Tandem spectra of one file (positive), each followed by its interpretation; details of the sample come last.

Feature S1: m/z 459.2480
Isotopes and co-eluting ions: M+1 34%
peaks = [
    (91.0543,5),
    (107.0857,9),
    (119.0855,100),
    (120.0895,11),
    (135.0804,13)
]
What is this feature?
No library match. Tentative formulas, best first: C25H35N2O6+, score 0.77. The first would be C25H34N2O6 as [M+H]+. Assuming C25H35N2O6+: fragment formulas: 135.0804 C9H11O+, 119.0855 C9H11+, 107.0857 C8H11+, 91.0543 C7H7+. RT = 0.8 min Collision energy 50.

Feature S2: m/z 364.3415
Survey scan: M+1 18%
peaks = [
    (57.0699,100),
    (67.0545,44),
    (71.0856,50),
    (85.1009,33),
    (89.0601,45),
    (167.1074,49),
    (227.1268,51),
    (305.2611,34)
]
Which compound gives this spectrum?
[M+NH4]+ of C20H42O4; a weak lead is 2-[2-(2-tetradecoxyethoxy)ethoxy]ethanol, CCCCCCCCCCCCCCOCCOCCOCCO or something close to it. Confidence 0.62. RT = 0.8 min Collision energy 50.
Possible structures for C20H42O4 [M+NH4]+ (probability): 0.62 2-[2-(2-tetradecoxyethoxy)ethoxy]ethanol, CCCCCCCCCCCCCCOCCOCCOCCO | 0.38 none of these

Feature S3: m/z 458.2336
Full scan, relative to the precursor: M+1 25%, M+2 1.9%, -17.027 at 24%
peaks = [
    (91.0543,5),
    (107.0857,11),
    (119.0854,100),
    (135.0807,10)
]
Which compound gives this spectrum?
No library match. Tentative formulas, best first: C17H36N3O11+, score 0.10. Fragments with one fitting formula: 135.0807 C9H11O+, 119.0854 C9H11+, 107.0857 C8H11+. RT = 0.8 min Collision energy 50.

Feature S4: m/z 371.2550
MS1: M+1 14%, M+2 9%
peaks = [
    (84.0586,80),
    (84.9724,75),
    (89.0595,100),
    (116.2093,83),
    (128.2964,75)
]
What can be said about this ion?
Ion formula probably C19H40KO4+. Another ion of the same compound would help confirm this. Much of the strong signal is not assigned to this ion. RT = 0.8 min Collision energy 50.

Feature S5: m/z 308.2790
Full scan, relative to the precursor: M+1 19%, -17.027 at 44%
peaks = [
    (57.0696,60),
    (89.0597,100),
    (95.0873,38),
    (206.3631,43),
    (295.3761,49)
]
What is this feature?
Ion formula C16H38NO4+; adduct and structure open. Another ion of the same compound would help confirm this. Confidence 0.98. RT = 0.8 min Collision energy 50.

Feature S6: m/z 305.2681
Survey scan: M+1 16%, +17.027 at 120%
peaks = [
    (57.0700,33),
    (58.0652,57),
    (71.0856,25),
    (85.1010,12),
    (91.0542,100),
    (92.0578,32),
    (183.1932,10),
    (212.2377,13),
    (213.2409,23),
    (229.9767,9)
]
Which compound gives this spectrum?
Ion formula probably C17H37O4+. This spectrum alone may not be enough to confirm it. Confidence 0.81. RT = 0.8 min Collision energy 50.

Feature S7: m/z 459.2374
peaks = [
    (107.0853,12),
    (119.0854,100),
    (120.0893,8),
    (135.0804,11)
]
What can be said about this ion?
Ion formula probably C26H35O7+. Confidence 0.89. The spectrum may be mixed. RT = 0.8 min Collision energy 50.

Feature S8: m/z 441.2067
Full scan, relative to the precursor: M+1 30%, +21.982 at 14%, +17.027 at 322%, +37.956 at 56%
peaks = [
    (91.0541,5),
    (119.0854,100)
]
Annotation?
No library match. Formula: undetermined. Fragments with one fitting formula: 119.0854 C9H11+, 91.0541 C7H7+. RT = 0.8 min Collision energy 50.

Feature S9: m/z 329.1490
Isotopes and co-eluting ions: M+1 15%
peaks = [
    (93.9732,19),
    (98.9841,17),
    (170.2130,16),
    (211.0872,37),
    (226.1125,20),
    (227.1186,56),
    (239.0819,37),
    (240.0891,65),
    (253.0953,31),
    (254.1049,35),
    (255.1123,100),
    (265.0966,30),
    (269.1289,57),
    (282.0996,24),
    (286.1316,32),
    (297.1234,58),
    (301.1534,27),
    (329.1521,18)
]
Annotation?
Peaks explained: 297.1234 C17H17N2O3+, 269.1289 C16H17N2O2+, 255.1123 C15H15N2O2+, 227.1186 C14H15N2O+. Ion C18H21N2O4+, likely [M+H]+ of C18H20N2O4; structure open. Confidence 0.85. RT = 0.8 min Collision energy 50.
Possible structures for C18H20N2O4 [M+H]+ (probability): 0.13 C=CC1=C(C)C(=O)NC1=Cc1[nH]c(C=O)c(CCC(=O)OC)c1C | 0.06 CCC1=C2CCc3c([nH]c(C=O)c3CCC(=O)OC)C=C2NC1=O | 0.05 C=CC1=C(C)C(=Cc2[nH]c(C=O)c(CCC(=O)OC)c2C)NC1=O | 0.76 none of these

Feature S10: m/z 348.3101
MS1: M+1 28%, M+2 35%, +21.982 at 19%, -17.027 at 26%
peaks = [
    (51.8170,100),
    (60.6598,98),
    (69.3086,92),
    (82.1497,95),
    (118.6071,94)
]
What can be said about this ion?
Ion formula probably C19H42NO4+. A better scan would help confirm this. Much of the strong signal is not assigned to this ion. RT = 0.8 min Collision energy 50.

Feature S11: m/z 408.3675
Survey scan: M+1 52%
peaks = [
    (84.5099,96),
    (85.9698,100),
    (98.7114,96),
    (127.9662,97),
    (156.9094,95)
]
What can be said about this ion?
Ion formula C22H50NO5+; adduct and structure open. A better scan would help confirm this. Much of the strong signal is not assigned to this ion. RT = 0.8 min Collision energy 50.

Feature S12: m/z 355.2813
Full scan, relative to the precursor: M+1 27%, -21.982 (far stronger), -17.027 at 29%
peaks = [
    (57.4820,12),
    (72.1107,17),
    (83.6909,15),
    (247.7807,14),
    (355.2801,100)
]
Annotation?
Ion formula C19H40NaO4+; adduct and structure open. Another ion of the same compound would help confirm this. RT = 0.8 min Collision energy 50.

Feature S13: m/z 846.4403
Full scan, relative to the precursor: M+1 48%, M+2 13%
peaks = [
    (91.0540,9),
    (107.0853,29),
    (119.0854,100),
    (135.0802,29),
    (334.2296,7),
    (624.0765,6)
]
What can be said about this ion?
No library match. Formula: undetermined. Fragments with one fitting formula: 135.0802 C9H11O+, 119.0854 C9H11+, 107.0853 C8H11+. RT = 0.8 min Collision energy 50.

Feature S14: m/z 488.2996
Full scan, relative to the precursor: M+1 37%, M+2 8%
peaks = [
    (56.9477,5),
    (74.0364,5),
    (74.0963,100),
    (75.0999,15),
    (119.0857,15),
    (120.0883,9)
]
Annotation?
Ion formula probably C28H42NO6+. A better scan would help confirm this. Confidence 0.79. RT = 0.8 min Collision energy 50.

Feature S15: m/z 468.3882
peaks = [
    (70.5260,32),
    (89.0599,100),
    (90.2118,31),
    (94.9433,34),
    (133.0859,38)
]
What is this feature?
[M+NH4]+ of C24H50O7; a weak lead is Hexaethylene glycol monododecyl ether, CCCCCCCCCCCCOCCOCCOCCOCCOCCOCCO or something close to it. Confidence 0.51. RT = 0.8 min Collision energy 50.
Possible structures for C24H50O7 [M+NH4]+ (probability): 0.28 Hexaethylene glycol monododecyl ether, CCCCCCCCCCCCOCCOCCOCCOCCOCCOCCO | 0.72 none of these

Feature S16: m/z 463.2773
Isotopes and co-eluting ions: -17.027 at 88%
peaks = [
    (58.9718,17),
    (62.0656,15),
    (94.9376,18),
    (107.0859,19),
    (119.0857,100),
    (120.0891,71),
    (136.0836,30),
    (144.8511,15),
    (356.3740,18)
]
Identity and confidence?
Ion formula probably C23H40N2NaO6+. Another ion of the same compound would help confirm this. Confidence 0.57. RT = 0.8 min Collision energy 50.

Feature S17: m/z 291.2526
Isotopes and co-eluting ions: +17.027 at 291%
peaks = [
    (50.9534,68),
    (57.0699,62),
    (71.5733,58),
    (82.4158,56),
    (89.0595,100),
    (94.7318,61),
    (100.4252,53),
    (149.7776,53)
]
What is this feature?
Ion C16H35O4+, likely [M+H]+ of C16H34O4; structure open. Much of the strong signal is not assigned to this ion. RT = 0.8 min Collision energy 50.

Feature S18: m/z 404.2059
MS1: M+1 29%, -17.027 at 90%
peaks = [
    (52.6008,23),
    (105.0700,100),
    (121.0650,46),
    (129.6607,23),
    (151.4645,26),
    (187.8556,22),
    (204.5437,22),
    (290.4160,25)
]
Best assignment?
Fragments: 121.0650 C8H9O+, 105.0700 C8H9+. Ion formula C22H30NO6+; adduct and structure open. Confidence 0.92. RT = 0.8 min Collision energy 50.
Possible structures for C22H26O6 [M+NH4]+ (probability): 0.28 Cc1ccc(C2OC3COC(c4ccc(C)cc4)OC3C(C(O)CO)O2)cc1 | 0.72 none of these

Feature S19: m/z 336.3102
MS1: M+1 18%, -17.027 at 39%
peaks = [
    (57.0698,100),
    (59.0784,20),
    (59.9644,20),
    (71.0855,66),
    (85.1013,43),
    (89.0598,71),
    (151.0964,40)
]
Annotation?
[M+NH4]+ of C18H38O4; probably Triethylene Glycol Monododecyl Ether, CCCCCCCCCCCCOCCOCCOCCO or a near isomer. Likely class: Organooxygen compounds. Confidence 0.77. RT = 0.8 min Collision energy 50.
Possible structures for C18H38O4 [M+NH4]+ (probability): 0.77 Triethylene Glycol Monododecyl Ether, CCCCCCCCCCCCOCCOCCOCCO | 0.03 2-[2-[2-(10-methylundecoxy)ethoxy]ethoxy]ethanol, CC(C)CCCCCCCCCOCCOCCOCCO | 0.20 none of these

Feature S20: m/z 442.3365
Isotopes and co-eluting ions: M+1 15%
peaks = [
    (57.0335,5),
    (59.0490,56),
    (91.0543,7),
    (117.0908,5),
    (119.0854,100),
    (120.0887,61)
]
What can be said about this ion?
Fragments: 119.0854 C9H11+, 117.0908 C6H13O2+, 91.0543 C7H7+, 59.0490 C3H7O+. [M+NH4]+ of C21H44O8; best candidate, uncertain: PPG (7), CC(O)COC(C)COC(C)COC(C)COC(C)COC(C)COC(C)CO. Confidence 0.57. RT = 0.8 min Collision energy 50.
Possible structures for C21H44O8 [M+NH4]+ (probability): 0.57 PPG (7), CC(O)COC(C)COC(C)COC(C)COC(C)COC(C)COC(C)CO | 0.43 none of these

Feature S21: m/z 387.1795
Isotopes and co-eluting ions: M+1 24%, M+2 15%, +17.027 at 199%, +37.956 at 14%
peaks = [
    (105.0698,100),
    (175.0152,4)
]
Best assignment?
[M+H]+ of C22H26O6; best candidate, uncertain: Cc1ccc(C2OC3COC(c4ccc(C)cc4)OC3C(C(O)CO)O2)cc1. Confidence 0.59. RT = 0.8 min Collision energy 50.
Possible structures for C22H26O6 [M+H]+ (probability): 0.59 Cc1ccc(C2OC3COC(c4ccc(C)cc4)OC3C(C(O)CO)O2)cc1 | 0.41 none of these

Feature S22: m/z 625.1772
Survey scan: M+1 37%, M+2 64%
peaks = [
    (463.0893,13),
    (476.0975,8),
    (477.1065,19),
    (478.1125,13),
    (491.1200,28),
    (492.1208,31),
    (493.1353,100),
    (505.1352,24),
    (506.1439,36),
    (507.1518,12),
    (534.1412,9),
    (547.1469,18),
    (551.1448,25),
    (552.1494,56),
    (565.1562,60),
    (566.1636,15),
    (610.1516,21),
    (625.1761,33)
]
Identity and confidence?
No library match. Formula: undetermined. Mass differences fit C2H4O2 to 565.1562, C5H8O4 to 493.1353. RT = 0.8 min Collision energy 50.

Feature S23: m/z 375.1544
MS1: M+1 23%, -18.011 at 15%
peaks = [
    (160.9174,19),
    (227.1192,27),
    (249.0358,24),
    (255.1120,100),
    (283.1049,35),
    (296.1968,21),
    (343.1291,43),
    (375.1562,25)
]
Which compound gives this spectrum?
Fragments: 343.1291 C18H19N2O5+, 255.1120 C15H15N2O2+. Ion C19H23N2O6+, likely [M+H]+ of C19H22N2O6; structure open. Confidence 0.89. RT = 0.8 min Collision energy 50.

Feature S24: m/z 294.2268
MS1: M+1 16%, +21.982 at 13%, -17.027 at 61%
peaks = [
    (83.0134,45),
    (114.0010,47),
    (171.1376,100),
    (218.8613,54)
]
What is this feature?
Ion formula probably C14H32NO5+. A better scan would help confirm this. Much of the strong signal is not assigned to this ion. RT = 0.8 min Collision energy 50.

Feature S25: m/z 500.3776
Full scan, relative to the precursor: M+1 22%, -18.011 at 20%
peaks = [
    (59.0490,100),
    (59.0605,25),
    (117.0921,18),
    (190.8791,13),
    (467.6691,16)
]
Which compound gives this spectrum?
[M+NH4]+ of C24H50O9; best candidate, uncertain: PPG (8), CC(O)COC(C)COC(C)COC(C)COC(C)COC(C)COC(C)COC(C)CO. Confidence 0.61. RT = 0.8 min Collision energy 50.
Possible structures for C24H50O9 [M+NH4]+ (probability): 0.61 PPG (8), CC(O)COC(C)COC(C)COC(C)COC(C)COC(C)COC(C)COC(C)CO | 0.04 CC(O)COCC(C)OC(C)(C)OC(C)COCC(C)OC(C)(C)OC(C)COCC(C)O | 0.35 none of these

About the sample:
Organism or sample type: Homo sapiens (uninfected)
MS platform: Thermo Orbitrap Exploris 240
Material: red blood cells
Treatment: vehicle (DMSO)
Health: uninfected
Time: 12 h
Sample: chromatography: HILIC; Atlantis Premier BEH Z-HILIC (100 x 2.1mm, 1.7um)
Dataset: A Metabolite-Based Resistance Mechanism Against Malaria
